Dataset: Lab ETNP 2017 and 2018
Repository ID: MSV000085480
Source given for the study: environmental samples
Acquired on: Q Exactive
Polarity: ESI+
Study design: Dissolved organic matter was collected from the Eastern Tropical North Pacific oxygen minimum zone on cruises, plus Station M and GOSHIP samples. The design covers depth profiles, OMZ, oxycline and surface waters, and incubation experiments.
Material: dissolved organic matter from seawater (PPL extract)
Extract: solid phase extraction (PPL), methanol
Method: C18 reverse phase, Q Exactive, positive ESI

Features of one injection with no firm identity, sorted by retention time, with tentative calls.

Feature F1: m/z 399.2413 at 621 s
85.101 (13, C6H13+), 89.060 (100, C4H9O2+), 107.070 (5, C4H11O3+), 133.086 (25, C6H13O3+), 151.097 (48, C6H15O4+), 296.295 (67), 319.285 (10, C18H39O4+ loss of SO3)
Best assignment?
[M+H]+ of C18H38O7S; a weak lead is 2-[2-(2-dodecoxyethoxy)ethoxy]ethyl hydrogen sulfate, CCCCCCCCCCCCOCCOCCOCCOS(=O)(=O)O or something close to it.
Candidates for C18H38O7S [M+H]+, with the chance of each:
- 2-[2-(2-dodecoxyethoxy)ethoxy]ethyl hydrogen sulfate, CCCCCCCCCCCCOCCOCCOCCOS(=O)(=O)O: 63%
- other: 37%

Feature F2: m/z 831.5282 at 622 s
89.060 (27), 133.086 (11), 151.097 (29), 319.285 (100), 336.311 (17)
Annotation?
By mass alone: 151.097 C6H15O4+, 133.086 C6H13O3+, 89.060 C4H9O2+.

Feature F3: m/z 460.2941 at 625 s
85.101 (14, C6H13+), 89.060 (100, C4H9O2+), 107.070 (5, C4H11O3+), 133.086 (40, C6H13O3+), 151.097 (6, C6H15O4+), 177.112 (10, C8H17O4+), 195.123 (38, C8H19O5+), 257.248 (6, C16H33O2+), 363.311 (85, C20H43O5+ loss of H3NO3S)
Annotation?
[M+NH4]+ of C20H42O8S; probably CCCCCCCCCCCCOCCOCCOCCOCCOS(=O)(=O)O or a near isomer.
Candidates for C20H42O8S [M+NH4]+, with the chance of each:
- CCCCCCCCCCCCOCCOCCOCCOCCOS(=O)(=O)O: 75%
- other: 25%

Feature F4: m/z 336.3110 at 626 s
81.070 (21, C6H9+), 83.086 (10, C6H11+), 85.101 (15, C6H13+), 89.060 (100), 91.054 (4, C7H7+), 93.070 (6, C7H9+), 95.086 (21, C7H11+), 97.101 (9, C7H13+), 107.086 (7, C8H11+), 109.101 (16, C8H13+), 119.086 (6, C9H11+), 121.101 (8), 123.117 (8, C9H15+), 133.086 (26), 133.101 (10, C10H13+), 135.117 (6, C10H15+), 147.117 (7, C11H15+), 149.132 (6, C11H17+), 151.097 (49, C6H15O4+), 161.133 (7, C12H17+), 163.149 (5, C12H19+), 175.148 (4, C13H19+), 179.179 (4, C13H23+), 245.227 (22), 263.237 (21), 280.191 (12), 280.264 (14), 319.285 (13, C18H39O4+ loss of NH3)
Best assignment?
[M+NH4]+ of C18H38O4; probably Triethylene Glycol Monododecyl Ether, CCCCCCCCCCCCOCCOCCOCCO or a near isomer.
Candidates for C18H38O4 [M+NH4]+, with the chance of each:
- Triethylene Glycol Monododecyl Ether, CCCCCCCCCCCCOCCOCCOCCO: 76%
- 2-[2-[2-(3-methylundecoxy)ethoxy]ethoxy]ethanol, CCCCCCCCC(C)CCOCCOCCOCCO: 3%
- other: 21%

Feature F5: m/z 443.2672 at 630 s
85.101 (14, C6H13+), 89.060 (100, C4H9O2+), 107.070 (6, C4H11O3+), 133.086 (33, C6H13O3+), 151.097 (5, C6H15O4+), 177.112 (7, C8H17O4+), 195.123 (25, C8H19O5+), 363.311 (23, C20H43O5+ loss of SO3)
Best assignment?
[M+H]+ of C20H42O8S; probably CCCCCCCCCCCCOCCOCCOCCOCCOS(=O)(=O)O or a near isomer.
Candidates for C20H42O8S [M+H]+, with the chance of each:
- CCCCCCCCCCCCOCCOCCOCCOCCOS(=O)(=O)O: 73%
- other: 27%

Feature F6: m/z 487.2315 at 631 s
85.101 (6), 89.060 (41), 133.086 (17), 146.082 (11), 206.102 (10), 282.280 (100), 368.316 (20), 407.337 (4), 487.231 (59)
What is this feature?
By mass alone: 146.082 C6H12NO3+, 133.086 C6H13O3+, 89.060 C4H9O2+, 85.101 C6H13+.

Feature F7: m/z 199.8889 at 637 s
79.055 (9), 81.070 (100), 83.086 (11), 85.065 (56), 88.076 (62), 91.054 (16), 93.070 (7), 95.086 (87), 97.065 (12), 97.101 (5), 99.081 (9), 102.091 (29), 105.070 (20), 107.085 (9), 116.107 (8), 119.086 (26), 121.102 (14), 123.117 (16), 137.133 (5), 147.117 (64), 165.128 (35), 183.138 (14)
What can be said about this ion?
Not annotated.

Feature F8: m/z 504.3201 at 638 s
85.101 (15, C6H13+), 89.060 (100, C4H9O2+), 133.086 (50, C6H13O3+), 177.112 (9, C8H17O4+), 239.149 (20, C10H23O6+), 257.248 (7, C16H33O2+), 407.337 (62, C22H47O6+ loss of H3NO3S)
What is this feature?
[M+NH4]+ of C22H46O9S; probably C12-alkyl-5-ethoxy-sulfate, CCCCCCCCCCCCOCCOCCOCCOCCOCCOS(=O)(=O)O or a near isomer. Class: Organic sulfuric acids and derivatives.
Candidates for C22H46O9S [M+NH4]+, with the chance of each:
- C12-alkyl-5-ethoxy-sulfate, CCCCCCCCCCCCOCCOCCOCCOCCOCCOS(=O)(=O)O: 74%
- other: 26%

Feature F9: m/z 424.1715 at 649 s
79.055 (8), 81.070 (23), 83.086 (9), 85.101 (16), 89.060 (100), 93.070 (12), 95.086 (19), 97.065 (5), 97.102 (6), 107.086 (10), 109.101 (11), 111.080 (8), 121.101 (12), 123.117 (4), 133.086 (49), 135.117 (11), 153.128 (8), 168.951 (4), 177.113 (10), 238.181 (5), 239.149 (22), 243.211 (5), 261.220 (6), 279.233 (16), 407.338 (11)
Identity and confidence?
By mass alone: 153.128 C10H17O+, 135.117 C10H15+, 133.086 C6H13O3+, 111.080 C7H11O+, 109.101 C8H13+, 107.086 C8H11+, 97.102 C7H13+, 97.065 C6H9O+, 95.086 C7H11+, 93.070 C7H9+, 89.060 C4H9O2+, 85.101 C6H13+, 83.086 C6H11+, 81.070 C6H9+, 79.055 C6H7+.

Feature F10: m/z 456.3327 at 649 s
81.070 (14, C6H9+), 85.029 (27, C4H5O2+), 85.065 (4, C5H9O+), 93.070 (4, C7H9+), 95.086 (100, C7H11+), 97.101 (7, C7H13+), 109.101 (28, C8H13+), 119.086 (6, C9H11+), 123.081 (5, C8H11O+), 133.101 (6, C10H13+), 137.097 (5, C9H13O+), 141.091 (40, C8H13O2+), 147.117 (6, C11H15+), 155.107 (17, C9H15O2+), 158.118 (89, C8H16NO2+), 159.102 (61, C8H15O3+), 172.134 (28, C9H18NO2+), 173.117 (28, C9H17O3+), 175.112 (7, C12H15O+), 186.149 (8, C10H20NO2+), 187.134 (6, C10H19O3+), 221.118 (29, C13H17O3+), 245.227 (6, C18H29+), 263.237 (4, C18H31O+), 281.248 (7, C18H33O2+), 321.205 (8)
Which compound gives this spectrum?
Ion formula probably C25H46NO6+. A better scan would help confirm this.

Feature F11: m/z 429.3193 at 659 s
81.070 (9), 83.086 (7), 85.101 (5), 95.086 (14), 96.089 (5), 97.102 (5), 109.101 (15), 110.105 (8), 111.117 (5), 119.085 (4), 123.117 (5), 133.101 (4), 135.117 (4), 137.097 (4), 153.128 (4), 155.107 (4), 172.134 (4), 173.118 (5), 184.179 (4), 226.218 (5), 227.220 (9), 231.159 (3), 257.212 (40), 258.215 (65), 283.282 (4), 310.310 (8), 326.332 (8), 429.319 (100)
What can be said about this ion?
Ion formula C22H46NaO6+; adduct and structure open. Another ion of the same compound would help confirm this.

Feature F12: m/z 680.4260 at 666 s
85.101 (16, C6H13+), 87.044 (7, C4H7O2+), 89.060 (100, C4H9O2+), 109.029 (12, C6H5O2+), 127.039 (5, C6H7O3+), 133.086 (38, C6H13O3+), 177.112 (8, C8H17O4+), 386.208 (4), 495.267 (5), 583.442 (6, C30H63O10+ loss of H3NO3S), 600.469 (5)
Best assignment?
[M+NH4]+ of C30H62O13S; a weak lead is CCCCCCCCCCCCOCCOCCOCCOCCOCCOCCOCCOCCOCCOS(=O)(=O)O or something close to it.
Candidates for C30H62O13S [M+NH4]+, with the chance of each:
- CCCCCCCCCCCCOCCOCCOCCOCCOCCOCCOCCOCCOCCOS(=O)(=O)O: 56%
- other: 44%

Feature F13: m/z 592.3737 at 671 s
85.101 (17, C6H13+), 89.060 (100, C4H9O2+), 97.101 (5, C7H13+), 117.091 (4, C6H13O2+), 133.086 (39, C6H13O3+), 177.112 (8, C8H17O4+), 257.248 (6, C16H33O2+), 301.274 (8, C18H37O3+), 327.203 (5, C14H31O8+), 495.391 (21, C26H55O8+ loss of H3NO3S)
Which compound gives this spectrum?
[M+NH4]+ of C26H54O11S; a weak lead is CCCCCCCCCCCCOCCOCCOCCOCCOCCOCCOCCOS(=O)(=O)O or something close to it.
Candidates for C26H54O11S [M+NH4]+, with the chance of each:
- CCCCCCCCCCCCOCCOCCOCCOCCOCCOCCOCCOS(=O)(=O)O: 56%
- other: 44%

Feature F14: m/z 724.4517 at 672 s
81.070 (5, C6H9+), 85.101 (11, C6H13+), 87.044 (12, C4H7O2+), 89.060 (100, C4H9O2+), 97.101 (5, C7H13+), 111.117 (5, C8H15+), 117.091 (8, C6H13O2+), 133.086 (30, C6H13O3+), 196.082 (5, C6H14NO6+), 219.177 (4), 239.890 (5), 405.696 (5), 456.370 (5), 538.858 (7)
What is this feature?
[M+NH4]+ of C32H66O14S; a weak lead is CCCCCCCCCCCCOCCOCCOCCOCCOCCOCCOCCOCCOCCOCCOS(=O)(=O)O or something close to it. A better scan would help confirm this.
Candidates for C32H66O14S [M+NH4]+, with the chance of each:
- CCCCCCCCCCCCOCCOCCOCCOCCOCCOCCOCCOCCOCCOCCOS(=O)(=O)O: 59%
- other: 41%

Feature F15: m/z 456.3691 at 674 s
81.070 (53, C6H9+), 83.086 (15, C6H11+), 85.101 (17, C6H13+), 91.054 (13, C7H7+), 93.070 (18, C7H9+), 95.086 (58, C7H11+), 97.101 (26, C7H13+), 107.086 (12, C8H11+), 109.101 (91, C8H13+), 111.117 (16, C8H15+), 119.086 (18, C9H11+), 121.065 (14, C8H9O+), 121.101 (11), 123.117 (17, C9H15+), 135.117 (15, C10H15+), 137.096 (11, C9H13O+), 147.118 (17, C11H15+), 155.107 (28, C9H15O2+), 170.118 (11, C9H16NO2+), 172.134 (62, C9H18NO2+), 173.118 (63, C9H17O3+), 217.196 (11, C16H25+), 226.217 (17, C14H28NO+), 228.197 (12, C13H26NO2+), 229.180 (98, C13H25O3+), 257.211 (14, C15H29O3+), 271.227 (13, C16H31O3+), 285.242 (100, C17H33O3+)
Best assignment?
Ion formula probably C26H50NO5+.
